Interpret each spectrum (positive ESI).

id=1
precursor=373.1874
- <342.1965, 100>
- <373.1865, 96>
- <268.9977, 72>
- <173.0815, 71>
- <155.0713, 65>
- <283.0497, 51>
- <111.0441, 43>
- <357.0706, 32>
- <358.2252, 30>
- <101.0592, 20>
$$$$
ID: Ion formula probably C18H29O8+. Another ion of the same compound would help confirm this. Much of the strong signal is not assigned to this ion. RT = 4.8 min

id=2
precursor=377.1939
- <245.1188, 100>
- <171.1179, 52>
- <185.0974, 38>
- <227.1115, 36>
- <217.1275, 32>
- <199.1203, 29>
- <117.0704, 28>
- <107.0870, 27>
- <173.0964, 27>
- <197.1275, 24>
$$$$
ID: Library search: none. No confident formula. Small ions: 171.1179 C13H15+, 117.0704 C9H9+, 107.0870 C8H11+. RT = 4.7 min

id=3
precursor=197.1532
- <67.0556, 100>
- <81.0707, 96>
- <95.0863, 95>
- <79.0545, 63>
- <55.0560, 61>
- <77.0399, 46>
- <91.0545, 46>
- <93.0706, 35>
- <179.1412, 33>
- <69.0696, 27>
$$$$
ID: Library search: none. No confident formula. Small ions: 95.0863 C7H11+, 93.0706 C7H9+, 81.0707 C6H9+, 79.0545 C6H7+, 69.0696 C5H9+, 67.0556 C5H7+. RT = 4.6 min

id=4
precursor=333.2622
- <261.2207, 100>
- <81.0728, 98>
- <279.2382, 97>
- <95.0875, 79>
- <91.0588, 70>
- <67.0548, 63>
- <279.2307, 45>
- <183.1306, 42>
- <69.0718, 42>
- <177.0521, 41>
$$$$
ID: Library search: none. No confident formula. Precursor loses 3 H2O to 279.2307. Small ions: 67.0548 C5H7+. RT = 4.9 min

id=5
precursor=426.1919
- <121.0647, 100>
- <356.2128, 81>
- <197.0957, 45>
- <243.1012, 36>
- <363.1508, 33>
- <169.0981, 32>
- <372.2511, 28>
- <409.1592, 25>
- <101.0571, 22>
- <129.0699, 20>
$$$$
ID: Ion formula probably C24H28NO6+. RT = 5.0 min.
Assigned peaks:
  121.0647 = C8H9O+
  129.0699 = C10H9+
  197.0957 = C14H13O+
  243.1012 = C15H15O3+

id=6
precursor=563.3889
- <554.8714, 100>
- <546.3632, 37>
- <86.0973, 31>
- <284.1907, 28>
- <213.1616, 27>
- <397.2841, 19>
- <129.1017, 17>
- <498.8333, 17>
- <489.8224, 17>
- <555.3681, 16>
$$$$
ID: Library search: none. No confident formula. Precursor loses NH3 to 546.3632. Small ions: 86.0973 C5H12N+. Possible markers: 86.0973 (leucine or isoleucine immonium). RT = 5.0 min

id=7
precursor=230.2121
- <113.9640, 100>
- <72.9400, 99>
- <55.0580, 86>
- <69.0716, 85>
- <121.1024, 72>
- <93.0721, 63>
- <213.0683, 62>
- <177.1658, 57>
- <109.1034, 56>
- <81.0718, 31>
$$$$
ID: Ion formula probably C13H28NO2+. Much of the strong signal is not assigned to this ion. RT = 5.0 min

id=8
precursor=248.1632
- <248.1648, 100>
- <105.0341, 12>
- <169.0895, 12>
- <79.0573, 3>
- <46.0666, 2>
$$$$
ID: The ion is C13H23NNaO2+. Another ion of the same compound would help confirm this. RT = 4.8 min

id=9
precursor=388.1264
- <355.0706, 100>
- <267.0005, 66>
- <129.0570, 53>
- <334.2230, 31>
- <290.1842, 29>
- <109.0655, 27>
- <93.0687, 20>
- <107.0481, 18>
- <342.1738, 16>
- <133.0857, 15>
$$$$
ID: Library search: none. No confident formula. RT = 5.0 min

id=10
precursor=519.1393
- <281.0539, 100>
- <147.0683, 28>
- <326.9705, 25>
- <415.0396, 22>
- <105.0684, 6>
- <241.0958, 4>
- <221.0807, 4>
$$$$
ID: Reads as siloxane background ion. RT = 4.7 min

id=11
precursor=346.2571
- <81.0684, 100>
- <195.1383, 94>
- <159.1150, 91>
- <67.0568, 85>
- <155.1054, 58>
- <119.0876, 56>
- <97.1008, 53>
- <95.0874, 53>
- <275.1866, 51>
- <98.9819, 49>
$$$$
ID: The ion is C18H36NO5+. This scan alone may not settle the call. Much of the strong signal is not assigned to this ion. RT = 4.8 min

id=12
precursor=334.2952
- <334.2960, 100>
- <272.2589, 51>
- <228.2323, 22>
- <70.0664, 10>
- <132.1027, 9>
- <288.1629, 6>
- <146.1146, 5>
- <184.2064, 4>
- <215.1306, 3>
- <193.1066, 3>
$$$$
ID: Tentatively 2-[2-[decyl-[2-(2-hydroxyethoxy)ethyl]amino]ethoxy]ethanol, CCCCCCCCCCN(CCOCCO)CCOCCO or a related isomer (C18H39NO4, [M+H]+). This scan alone may not settle the call. RT = 4.8 min.
Assigned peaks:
  70.0664 = C4H8N+
  132.1027 = C6H14NO2+
  184.2064 = C12H26N+
  228.2323 = C14H30NO+
  272.2589 = C16H34NO2+
  334.2960 = C18H40NO4+ precursor
Ranked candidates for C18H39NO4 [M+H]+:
  2-[2-[decyl-[2-(2-hydroxyethoxy)ethyl]amino]ethoxy]ethanol, CCCCCCCCCCN(CCOCCO)CCOCCO, p=0.54
  none of these, p=0.46

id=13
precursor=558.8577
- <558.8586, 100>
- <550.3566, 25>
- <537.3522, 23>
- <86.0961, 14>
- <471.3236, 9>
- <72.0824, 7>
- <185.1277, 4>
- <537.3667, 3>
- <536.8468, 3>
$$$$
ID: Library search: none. No confident formula. Small ions: 86.0961 C5H12N+, 72.0824 C4H10N+. Possible markers: 86.0961 (leucine or isoleucine immonium). RT = 4.7 min

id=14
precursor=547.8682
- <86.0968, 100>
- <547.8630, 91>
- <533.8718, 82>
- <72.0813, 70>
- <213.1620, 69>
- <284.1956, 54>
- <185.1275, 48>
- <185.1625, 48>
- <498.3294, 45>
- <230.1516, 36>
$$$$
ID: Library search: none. No confident formula. Small ions: 86.0968 C5H12N+, 72.0813 C4H10N+. Possible markers: 86.0968 (leucine or isoleucine immonium). RT = 4.7 min

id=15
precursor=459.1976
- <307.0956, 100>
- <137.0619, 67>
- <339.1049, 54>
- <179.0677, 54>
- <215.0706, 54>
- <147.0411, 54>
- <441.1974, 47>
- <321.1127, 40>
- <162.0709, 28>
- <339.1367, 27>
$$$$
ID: Ion formula probably C25H31O8+. Another ion of the same compound would help confirm this. Much of the strong signal is not assigned to this ion. RT = 4.9 min

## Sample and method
Source given for the study: unidentified soil organisms
MS platform: TripleTOF 5600
Method: positive mode, TripleTOF 5600
Material: soil
Dataset: Nitrogen deposition soil samples
MassIVE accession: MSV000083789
